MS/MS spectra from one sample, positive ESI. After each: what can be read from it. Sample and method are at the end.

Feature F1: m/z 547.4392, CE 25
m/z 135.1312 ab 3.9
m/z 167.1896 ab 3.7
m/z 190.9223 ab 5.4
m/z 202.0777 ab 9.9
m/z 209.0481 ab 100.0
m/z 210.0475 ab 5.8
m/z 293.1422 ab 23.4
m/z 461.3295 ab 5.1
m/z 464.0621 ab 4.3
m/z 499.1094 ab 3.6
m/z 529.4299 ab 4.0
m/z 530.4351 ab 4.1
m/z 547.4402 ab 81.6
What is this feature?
Ranked ion formulas (unconfirmed): C31H63O5S+, score 0.48. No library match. Retention 29.2 min.

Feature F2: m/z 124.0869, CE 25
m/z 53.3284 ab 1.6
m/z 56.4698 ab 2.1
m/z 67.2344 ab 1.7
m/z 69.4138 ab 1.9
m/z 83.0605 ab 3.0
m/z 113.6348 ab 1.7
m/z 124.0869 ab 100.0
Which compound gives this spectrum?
The ion is C6H10N3+. A better scan would help confirm this. Retention 29.4 min.

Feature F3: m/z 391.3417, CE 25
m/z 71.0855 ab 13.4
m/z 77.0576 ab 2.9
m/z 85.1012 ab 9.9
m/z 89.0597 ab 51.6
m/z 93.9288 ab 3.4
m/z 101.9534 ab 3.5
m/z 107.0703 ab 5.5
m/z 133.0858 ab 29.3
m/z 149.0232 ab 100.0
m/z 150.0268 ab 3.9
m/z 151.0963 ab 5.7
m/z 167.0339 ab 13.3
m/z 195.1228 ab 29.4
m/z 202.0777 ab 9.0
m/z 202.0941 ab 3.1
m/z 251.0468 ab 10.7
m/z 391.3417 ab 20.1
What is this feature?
The ion is C22H47O5+. Retention 28.6 min.

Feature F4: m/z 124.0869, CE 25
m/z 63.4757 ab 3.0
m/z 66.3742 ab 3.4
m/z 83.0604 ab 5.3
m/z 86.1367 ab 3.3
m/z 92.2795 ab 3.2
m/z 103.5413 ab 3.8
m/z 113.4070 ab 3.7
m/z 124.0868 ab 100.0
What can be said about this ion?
The ion is C6H10N3+. A better scan would help confirm this. Retention 28.7 min.

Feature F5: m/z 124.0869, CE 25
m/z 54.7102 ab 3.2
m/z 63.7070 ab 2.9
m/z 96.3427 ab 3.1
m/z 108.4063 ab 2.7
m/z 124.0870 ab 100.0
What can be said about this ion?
The ion is C6H10N3+. A better scan would help confirm this. Retention 28.4 min.

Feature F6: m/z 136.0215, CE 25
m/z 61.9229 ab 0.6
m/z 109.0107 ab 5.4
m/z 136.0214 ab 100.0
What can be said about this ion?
The ion is C7H6NS+. A better scan would help confirm this. (p = 0.98). Retention 29.0 min.
Peak formulas, by exact mass: m/z 109.0107 C6H5S+ (loss of HCN); m/z 136.0214 C7H6NS+ precursor

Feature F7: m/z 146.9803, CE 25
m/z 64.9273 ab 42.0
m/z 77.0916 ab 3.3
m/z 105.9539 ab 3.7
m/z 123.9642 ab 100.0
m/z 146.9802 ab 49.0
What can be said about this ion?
Likely inorganic or metal-containing ion. (p = 0.80). Retention 29.6 min.

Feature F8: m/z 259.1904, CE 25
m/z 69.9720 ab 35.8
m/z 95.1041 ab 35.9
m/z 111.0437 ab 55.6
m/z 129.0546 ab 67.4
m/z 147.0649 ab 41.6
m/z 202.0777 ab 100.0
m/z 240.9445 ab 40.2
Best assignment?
Ion formula probably C14H27O4+. Much of the strong signal is not assigned to this ion. Retention 29.3 min.

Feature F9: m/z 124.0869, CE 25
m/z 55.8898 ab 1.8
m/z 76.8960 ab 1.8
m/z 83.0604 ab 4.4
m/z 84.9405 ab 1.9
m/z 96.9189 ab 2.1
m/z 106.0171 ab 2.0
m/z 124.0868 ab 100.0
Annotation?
Ion formula probably C6H10N3+. Retention 29.8 min.

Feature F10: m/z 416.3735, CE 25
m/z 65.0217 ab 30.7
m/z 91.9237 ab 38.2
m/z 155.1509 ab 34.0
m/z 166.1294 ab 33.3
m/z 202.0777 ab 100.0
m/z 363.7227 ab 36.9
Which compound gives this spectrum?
Ion formula probably C24H50NO4+. A better scan would help confirm this. Much of the strong signal is not assigned to this ion. Retention 29.4 min.

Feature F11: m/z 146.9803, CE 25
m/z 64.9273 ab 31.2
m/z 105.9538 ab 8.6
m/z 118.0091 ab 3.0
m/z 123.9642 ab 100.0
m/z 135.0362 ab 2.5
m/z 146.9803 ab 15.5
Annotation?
Likely inorganic or metal-containing ion. (p = 0.80). Retention 28.4 min.

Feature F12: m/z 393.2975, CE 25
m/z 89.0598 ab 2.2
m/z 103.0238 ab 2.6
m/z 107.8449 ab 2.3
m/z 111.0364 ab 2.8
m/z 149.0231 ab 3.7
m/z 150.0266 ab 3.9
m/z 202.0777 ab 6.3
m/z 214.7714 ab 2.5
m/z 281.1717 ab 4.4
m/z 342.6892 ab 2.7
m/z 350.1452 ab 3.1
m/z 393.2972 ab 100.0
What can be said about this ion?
Ion formula probably C22H42NaO4+. Retention 28.6 min.

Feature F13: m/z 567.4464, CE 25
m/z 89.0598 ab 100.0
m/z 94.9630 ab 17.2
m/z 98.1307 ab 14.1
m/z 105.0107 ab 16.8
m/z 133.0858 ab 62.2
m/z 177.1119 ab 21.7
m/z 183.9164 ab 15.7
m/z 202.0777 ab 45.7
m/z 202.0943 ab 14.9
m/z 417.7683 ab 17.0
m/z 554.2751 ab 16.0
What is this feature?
Ion formula probably C30H63O9+. Another ion of the same compound would help confirm this. (p = 0.89). Retention 28.4 min.
Peak formulas, by exact mass: m/z 89.0598 C4H9O2+; m/z 133.0858 C6H13O3+; m/z 177.1119 C8H17O4+

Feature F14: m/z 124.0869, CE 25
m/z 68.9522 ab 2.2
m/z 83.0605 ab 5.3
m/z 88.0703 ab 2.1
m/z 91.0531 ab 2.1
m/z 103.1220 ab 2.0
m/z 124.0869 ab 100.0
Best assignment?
The ion is C6H10N3+. Retention 28.8 min.

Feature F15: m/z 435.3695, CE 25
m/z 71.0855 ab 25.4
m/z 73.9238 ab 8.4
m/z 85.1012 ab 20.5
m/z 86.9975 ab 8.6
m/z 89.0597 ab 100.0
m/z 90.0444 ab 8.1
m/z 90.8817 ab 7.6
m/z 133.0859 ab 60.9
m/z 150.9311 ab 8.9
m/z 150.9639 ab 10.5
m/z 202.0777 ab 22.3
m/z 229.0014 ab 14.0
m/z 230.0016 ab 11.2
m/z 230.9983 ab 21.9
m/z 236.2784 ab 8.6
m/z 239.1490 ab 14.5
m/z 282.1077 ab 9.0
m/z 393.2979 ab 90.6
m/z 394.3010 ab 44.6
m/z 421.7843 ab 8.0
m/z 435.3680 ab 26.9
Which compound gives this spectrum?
Ion formula probably C24H51O6+. The call may need more than this one scan. (p = 0.66). Retention 28.6 min.
Ranked candidates for C24H50O6 [M+H]+: CCCCCCCCCCCCCCOCCOCCOCCOCCOCCO 30%; none of these 70%
Peak formulas, by exact mass: m/z 71.0855 C5H11+; m/z 85.1012 C6H13+; m/z 239.1490 C10H23O6+ (loss of C14H28); m/z 435.3680 C24H51O6+ precursor

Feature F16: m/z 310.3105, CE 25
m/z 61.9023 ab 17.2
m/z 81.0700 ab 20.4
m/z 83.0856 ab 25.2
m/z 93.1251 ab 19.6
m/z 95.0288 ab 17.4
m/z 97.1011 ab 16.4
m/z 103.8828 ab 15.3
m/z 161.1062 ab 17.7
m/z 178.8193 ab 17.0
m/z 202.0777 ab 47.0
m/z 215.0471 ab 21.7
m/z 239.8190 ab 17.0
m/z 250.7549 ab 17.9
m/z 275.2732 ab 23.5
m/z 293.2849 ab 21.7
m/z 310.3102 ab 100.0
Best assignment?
Ion formula probably C20H40NO+. Much of the strong signal is not assigned to this ion. Retention 30.0 min.

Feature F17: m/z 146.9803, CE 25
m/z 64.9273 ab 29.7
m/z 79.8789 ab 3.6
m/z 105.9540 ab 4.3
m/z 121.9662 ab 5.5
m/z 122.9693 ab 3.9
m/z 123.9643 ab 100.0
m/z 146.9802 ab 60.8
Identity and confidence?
Likely inorganic or metal-containing ion. (p = 0.80). Retention 30.0 min.

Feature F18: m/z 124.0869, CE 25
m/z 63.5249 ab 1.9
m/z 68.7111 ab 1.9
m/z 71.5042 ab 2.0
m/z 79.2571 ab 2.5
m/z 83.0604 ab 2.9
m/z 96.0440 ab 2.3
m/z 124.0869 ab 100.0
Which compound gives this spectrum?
The ion is C6H10N3+. A better scan would help confirm this. Retention 29.9 min.

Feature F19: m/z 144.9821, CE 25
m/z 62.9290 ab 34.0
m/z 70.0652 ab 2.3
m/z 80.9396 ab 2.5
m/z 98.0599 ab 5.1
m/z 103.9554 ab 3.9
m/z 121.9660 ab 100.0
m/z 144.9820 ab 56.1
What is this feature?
Likely inorganic or metal-containing ion. (p = 0.80). Retention 29.8 min.

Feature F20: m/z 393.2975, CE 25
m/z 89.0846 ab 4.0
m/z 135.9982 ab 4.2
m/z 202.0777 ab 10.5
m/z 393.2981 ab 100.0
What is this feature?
Ion formula probably C22H42NaO4+. A better scan would help confirm this. Retention 29.8 min.

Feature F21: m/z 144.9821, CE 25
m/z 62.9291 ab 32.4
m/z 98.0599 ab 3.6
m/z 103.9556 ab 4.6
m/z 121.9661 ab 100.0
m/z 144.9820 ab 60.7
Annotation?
Likely inorganic or metal-containing ion. (p = 0.80). Retention 28.8 min.

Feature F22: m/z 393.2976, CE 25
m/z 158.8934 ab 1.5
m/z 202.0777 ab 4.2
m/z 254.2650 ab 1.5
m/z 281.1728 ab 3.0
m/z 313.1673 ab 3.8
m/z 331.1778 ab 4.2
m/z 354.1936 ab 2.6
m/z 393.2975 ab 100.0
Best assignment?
The ion is C22H42NaO4+. A better scan would help confirm this. Retention 29.2 min.

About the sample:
Species: Homo sapiens
Instrument: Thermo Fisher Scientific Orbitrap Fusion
Material: infant stool
Clinical group: maternal vitamin D deficient (25-D <20 ng/mL)
Extract: methanol
Sample: sample source: Infant Stool MS Ionization; vitamin d status: Low
Title: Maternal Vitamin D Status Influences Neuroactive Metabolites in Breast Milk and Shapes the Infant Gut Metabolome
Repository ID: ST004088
